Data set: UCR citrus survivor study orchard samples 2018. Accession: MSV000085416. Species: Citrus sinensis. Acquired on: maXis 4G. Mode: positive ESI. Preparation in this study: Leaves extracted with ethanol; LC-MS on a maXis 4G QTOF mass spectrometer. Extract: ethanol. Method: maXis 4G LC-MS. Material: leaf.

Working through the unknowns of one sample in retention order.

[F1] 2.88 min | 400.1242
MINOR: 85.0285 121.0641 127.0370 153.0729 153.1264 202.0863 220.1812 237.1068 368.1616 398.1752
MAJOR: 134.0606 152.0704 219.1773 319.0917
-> Likely formula C17H21NO10 ([M+H]+, ion C17H22NO10+). Confidence 0.82.

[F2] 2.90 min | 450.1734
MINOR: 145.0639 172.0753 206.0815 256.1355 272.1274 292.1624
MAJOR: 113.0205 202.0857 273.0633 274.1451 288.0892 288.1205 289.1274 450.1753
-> Neutral losses: C6H10O5 to 288.1205. Likely formula C20H29NO9 ([M+Na]+, ion C20H29NNaO9+). A better scan would help confirm this. Confidence 0.87.

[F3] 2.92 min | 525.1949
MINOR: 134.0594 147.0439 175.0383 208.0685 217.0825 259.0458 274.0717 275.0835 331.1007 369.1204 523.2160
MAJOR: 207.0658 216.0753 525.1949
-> Best ion formula, uncertain: C23H34NaO12+. A better scan would help confirm this. Confidence 0.82.
Chance of each structure for C23H34O12 [M+Na]+: 0.14 C=CCc1cc(OC)c(OC2OC(COC3OC(C)C(O)C(O)C3O)C(O)C(O)C2O)c(OC)c1; 0.03 C=CCc1cc(OC)c(OC2OC(CO)C(O)C(O)C2OC2OC(C)C(O)C(O)C2O)c(OC)c1; 0.83 other

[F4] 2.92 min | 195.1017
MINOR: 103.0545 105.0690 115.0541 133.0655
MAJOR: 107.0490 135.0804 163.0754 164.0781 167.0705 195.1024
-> Neutral losses: C2H4 to 167.0705, CH4O to 163.0754, C2H4O2 to 135.0804. Likely 2,6-Dimethoxy-4-(1-propenyl)phenol, CC=Cc1cc(OC)c(O)c(OC)c1 (C11H14O3, [M+H]+). Confidence 0.70.
Chance of each structure for C11H14O3 [M+H]+: 0.70 2,6-Dimethoxy-4-(1-propenyl)phenol, CC=Cc1cc(OC)c(O)c(OC)c1; 0.04 COc1cc2c(c(OC)c1O)CCC2; 0.26 other

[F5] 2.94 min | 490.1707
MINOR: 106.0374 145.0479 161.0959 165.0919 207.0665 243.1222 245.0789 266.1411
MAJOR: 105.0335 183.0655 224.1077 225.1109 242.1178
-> Best ion formula, uncertain: C24H28NO10+. Confidence 0.77.

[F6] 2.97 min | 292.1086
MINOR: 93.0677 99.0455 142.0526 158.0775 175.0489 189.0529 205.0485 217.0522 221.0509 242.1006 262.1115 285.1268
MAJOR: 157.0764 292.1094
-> Best ion formula, uncertain: C17H14N3O2+. A better scan would help confirm this. Confidence 0.76.

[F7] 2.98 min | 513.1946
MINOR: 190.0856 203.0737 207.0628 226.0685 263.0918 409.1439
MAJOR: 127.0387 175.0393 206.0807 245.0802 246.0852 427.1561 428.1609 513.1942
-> By mass alone: 127.0387 C6H7O3+. No formula scored well. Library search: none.

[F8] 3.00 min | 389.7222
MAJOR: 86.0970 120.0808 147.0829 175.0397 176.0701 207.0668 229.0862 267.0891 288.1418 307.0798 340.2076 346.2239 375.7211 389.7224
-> By mass alone: 120.0808 C8H10N+, 86.0970 C5H12N+. Commonly read as 120.0808 (phenylalanine immonium), 86.0970 (leucine or isoleucine immonium), though other structures fit. No formula scored well. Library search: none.

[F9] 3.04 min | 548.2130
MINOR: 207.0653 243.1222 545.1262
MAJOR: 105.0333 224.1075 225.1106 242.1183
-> Neutral losses: C12H20O10 to 224.1075. Likely formula C27H33NO11 ([M+H]+, ion C27H34NO11+). Another ion of the same compound would help confirm this. Confidence 0.82.

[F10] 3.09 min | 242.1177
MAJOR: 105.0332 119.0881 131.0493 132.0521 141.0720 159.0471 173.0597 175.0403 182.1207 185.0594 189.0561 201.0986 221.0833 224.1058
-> The ion is C15H16NO2+. May be an in-source fragment.

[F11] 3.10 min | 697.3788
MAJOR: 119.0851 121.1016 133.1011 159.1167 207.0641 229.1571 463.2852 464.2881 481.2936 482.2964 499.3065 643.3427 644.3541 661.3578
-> Neutral losses: 2 H2O to 661.3578. Best ion formula, uncertain: C36H57O13+. A better scan would help confirm this.

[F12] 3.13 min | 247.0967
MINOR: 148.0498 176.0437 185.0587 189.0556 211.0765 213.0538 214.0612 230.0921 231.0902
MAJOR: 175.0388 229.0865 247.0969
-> Neutral losses: H2O to 229.0865. Tentatively Marmesin, CC(C)(O)C1Cc2cc3ccc(=O)oc3cc2O1 (C14H14O4, [M+H]+). Confidence 0.65.
Chance of each structure for C14H14O4 [M+H]+: 0.65 Marmesin, CC(C)(O)C1Cc2cc3ccc(=O)oc3cc2O1; 0.09 Aegelinol, CC1(C)Oc2cc3oc(=O)ccc3cc2CC1O; 0.03 CC(C)(O)C1COc2cc3oc(=O)ccc3cc21; 0.23 other

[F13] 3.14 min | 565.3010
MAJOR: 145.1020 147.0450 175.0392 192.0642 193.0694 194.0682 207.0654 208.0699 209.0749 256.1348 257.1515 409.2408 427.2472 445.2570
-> No formula scored well. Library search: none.

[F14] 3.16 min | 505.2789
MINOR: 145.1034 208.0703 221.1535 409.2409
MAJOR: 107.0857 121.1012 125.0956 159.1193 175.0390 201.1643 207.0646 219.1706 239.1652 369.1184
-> Best ion formula, uncertain: C28H41O8+. A better scan would help confirm this. Confidence 0.82.

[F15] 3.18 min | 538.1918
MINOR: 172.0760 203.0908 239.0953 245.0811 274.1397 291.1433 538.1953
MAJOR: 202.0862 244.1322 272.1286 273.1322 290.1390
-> Best ion formula, uncertain: C25H32NO12+. Confidence 0.75.

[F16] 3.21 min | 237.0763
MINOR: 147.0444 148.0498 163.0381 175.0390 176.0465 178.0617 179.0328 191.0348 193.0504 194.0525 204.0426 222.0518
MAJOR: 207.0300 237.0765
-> Neutral losses: C2H6O to 191.0348. Likely formula C12H12O5 ([M+H]+, ion C12H13O5+). Confidence 0.99.

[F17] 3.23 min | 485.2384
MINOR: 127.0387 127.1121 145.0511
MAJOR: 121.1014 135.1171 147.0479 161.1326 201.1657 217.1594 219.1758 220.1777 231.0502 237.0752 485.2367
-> Neutral losses: C12H20O10 to 161.1326. Best ion formula, uncertain: C24H37O10+.

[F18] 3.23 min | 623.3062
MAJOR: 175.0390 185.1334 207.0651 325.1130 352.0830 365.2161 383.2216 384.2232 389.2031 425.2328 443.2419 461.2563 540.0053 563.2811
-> Neutral losses: C6H12O6 to 443.2419. Best ion formula, uncertain: C32H47O12+. Confidence 0.87.

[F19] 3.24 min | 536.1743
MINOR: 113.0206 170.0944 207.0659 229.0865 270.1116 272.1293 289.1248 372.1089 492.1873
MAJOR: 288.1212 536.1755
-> Best ion formula, uncertain: C23H31NNaO12+. A better scan would help confirm this. Confidence 0.69.

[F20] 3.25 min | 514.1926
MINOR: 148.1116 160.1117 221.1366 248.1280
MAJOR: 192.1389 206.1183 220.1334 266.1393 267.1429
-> Best ion formula, uncertain: C23H32NO12+. Another ion of the same compound would help confirm this. Confidence 0.67.

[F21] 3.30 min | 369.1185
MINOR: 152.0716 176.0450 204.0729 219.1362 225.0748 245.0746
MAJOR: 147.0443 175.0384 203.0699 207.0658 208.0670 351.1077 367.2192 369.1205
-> Neutral losses: H2O to 351.1077, C6H10O5 to 207.0658. Likely formula C17H20O9 ([M+H]+, ion C17H21O9+). Confidence 0.88.

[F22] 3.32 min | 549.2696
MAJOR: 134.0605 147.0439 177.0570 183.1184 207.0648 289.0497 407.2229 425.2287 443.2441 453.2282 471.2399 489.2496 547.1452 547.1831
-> Neutral losses: C2H4O2 to 489.2496. The ion is C29H41O10+.

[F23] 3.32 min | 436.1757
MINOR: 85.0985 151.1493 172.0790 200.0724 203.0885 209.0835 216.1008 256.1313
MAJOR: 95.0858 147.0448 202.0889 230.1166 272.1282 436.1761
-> Best ion formula, uncertain: C25H26NO6+. Confidence 0.58.

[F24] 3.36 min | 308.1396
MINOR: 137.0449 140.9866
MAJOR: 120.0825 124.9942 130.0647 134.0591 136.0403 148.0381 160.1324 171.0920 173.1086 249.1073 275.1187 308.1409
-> Best ion formula, uncertain: C18H18N3O2+. A better scan would help confirm this.

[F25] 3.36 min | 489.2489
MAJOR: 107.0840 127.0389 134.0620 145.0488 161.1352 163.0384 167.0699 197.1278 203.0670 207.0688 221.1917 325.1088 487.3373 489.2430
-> Best ion formula, uncertain: C27H37O8+. A better scan would help confirm this. Much of the strong signal is not assigned to this ion.

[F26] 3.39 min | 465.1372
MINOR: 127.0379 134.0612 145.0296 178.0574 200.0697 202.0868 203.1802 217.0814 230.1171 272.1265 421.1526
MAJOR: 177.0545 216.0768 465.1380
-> Likely formula C20H26O11 ([M+Na]+, ion C20H26NaO11+).

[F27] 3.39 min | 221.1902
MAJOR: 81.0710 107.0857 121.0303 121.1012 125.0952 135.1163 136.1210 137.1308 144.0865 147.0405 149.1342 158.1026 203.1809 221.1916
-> The ion is C15H25O+.

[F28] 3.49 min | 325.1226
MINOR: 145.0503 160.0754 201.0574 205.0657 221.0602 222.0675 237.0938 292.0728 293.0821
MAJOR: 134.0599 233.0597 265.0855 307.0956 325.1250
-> By mass alone: 160.0754 C10H10NO+. No formula scored well. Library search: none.

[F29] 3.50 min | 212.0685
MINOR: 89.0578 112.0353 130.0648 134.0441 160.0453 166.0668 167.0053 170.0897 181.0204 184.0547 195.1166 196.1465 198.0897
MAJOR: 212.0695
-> By mass alone: 130.0648 C9H8N+. Commonly read as 130.0648 (indole methylene), though other structures fit. No formula scored well. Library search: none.
